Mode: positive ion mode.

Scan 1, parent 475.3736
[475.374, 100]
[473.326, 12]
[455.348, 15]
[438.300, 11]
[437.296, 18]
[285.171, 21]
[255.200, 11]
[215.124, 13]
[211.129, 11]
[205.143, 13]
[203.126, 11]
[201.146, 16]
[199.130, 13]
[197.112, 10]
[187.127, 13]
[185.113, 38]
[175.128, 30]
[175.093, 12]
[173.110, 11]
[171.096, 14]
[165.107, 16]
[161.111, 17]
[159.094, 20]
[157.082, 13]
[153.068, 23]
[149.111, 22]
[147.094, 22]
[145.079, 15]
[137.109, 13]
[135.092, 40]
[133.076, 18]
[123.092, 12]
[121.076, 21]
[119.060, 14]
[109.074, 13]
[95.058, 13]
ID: Small ions: 133.076 C8H9N2+, 123.092 C7H11N2+, 121.076 C7H9N2+. Formula: undetermined. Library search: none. Retention time: 282 s.

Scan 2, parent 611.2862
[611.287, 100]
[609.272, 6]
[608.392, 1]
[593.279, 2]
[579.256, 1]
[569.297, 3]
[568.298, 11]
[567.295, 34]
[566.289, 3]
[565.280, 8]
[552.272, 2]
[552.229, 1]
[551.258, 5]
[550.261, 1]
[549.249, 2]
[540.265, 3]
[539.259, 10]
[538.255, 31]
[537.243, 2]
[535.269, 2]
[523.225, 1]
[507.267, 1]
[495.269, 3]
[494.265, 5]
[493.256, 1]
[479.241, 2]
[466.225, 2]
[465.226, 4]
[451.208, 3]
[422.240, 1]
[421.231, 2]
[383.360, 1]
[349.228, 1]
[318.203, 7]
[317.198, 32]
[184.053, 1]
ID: Mass differences fit CO2 to 567.295, CH2O2 to 565.280, C6H10O4 to 465.226. Formula: undetermined. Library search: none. Retention time: 313 s.

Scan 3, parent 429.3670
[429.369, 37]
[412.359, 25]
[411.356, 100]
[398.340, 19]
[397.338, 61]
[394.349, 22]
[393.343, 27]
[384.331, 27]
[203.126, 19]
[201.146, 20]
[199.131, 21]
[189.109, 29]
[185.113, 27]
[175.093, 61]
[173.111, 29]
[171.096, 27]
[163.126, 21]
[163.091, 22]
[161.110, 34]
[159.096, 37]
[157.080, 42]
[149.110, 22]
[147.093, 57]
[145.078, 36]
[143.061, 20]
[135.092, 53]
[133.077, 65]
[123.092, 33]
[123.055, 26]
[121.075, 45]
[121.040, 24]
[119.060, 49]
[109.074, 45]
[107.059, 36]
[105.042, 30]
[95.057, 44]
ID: Mass differences fit H2O to 411.356. Small ions: 123.092 C7H11N2+, 123.055 C6H7N2O+. Formula: undetermined. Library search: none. Retention time: 372 s.

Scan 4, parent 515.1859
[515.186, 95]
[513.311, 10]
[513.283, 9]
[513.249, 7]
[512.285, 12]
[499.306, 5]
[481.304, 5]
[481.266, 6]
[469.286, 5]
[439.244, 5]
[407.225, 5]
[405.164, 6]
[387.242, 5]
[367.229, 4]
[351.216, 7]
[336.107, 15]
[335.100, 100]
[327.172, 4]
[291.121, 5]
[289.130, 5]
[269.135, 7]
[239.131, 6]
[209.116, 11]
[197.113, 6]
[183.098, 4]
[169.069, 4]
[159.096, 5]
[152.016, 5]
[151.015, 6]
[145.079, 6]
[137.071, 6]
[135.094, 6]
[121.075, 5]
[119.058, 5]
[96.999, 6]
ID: Small ions: 137.071 C7H9N2O+. Tentative formulas, best first: C26H31N2O7S+ (47% of fragment height). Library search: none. Retention time: 203 s.

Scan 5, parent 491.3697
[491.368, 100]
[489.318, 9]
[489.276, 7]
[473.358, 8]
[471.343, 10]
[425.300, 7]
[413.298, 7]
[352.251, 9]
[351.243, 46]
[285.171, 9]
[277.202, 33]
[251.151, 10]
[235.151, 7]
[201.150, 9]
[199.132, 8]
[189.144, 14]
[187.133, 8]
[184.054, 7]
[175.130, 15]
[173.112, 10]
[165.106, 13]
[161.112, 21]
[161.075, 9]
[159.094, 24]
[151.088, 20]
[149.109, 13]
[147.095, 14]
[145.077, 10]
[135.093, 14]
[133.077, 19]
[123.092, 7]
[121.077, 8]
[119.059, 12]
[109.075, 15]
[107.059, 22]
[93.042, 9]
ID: Mass differences fit H2O to 473.358. Small ions: 123.092 C7H11N2+. Formula: undetermined. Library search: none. Retention time: 255 s.

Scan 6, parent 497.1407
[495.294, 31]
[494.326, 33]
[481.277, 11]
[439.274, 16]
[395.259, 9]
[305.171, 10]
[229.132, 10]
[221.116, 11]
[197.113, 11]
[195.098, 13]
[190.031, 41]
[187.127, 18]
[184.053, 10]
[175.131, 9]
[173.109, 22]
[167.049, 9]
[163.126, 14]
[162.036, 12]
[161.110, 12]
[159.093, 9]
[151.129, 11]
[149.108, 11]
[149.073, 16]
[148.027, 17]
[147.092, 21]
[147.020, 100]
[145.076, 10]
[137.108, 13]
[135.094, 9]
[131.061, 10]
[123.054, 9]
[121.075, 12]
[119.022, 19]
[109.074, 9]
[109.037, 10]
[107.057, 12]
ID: Small ions: 147.092 C9H11N2+, 145.076 C9H9N2+. Formula: undetermined. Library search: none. Retention time: 255 s.

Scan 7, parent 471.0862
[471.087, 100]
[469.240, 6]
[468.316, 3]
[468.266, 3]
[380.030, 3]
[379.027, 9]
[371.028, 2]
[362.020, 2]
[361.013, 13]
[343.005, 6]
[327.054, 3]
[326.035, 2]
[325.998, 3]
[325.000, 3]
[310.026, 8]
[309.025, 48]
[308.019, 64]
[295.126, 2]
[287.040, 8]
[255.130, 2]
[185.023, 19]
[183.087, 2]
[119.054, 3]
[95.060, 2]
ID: Tentative formulas, best first: C14H23N4O10S2+ (80% of fragment height). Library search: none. Retention time: 186 s.

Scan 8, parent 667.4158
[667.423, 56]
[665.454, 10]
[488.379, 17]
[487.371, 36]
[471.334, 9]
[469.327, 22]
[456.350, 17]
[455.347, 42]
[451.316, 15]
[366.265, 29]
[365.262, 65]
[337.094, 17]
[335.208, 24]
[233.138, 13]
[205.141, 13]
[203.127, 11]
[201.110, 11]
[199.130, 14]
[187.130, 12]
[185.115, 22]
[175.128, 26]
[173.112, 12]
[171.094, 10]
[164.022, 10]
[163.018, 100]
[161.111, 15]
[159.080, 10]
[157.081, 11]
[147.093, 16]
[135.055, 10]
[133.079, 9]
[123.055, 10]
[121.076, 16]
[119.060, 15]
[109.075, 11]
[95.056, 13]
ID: Small ions: 121.076 C7H9N2+, 119.060 C7H7N2+. Formula: undetermined. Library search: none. Retention time: 284 s.

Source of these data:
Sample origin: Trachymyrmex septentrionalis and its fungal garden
Mass spectrometer: impact HD
Extract: dichloromethane:methanol 2:1
Chamber: top
Latitude and longitude as deposited: 34.69 N, 78.62 W
Material: fungus garden
Data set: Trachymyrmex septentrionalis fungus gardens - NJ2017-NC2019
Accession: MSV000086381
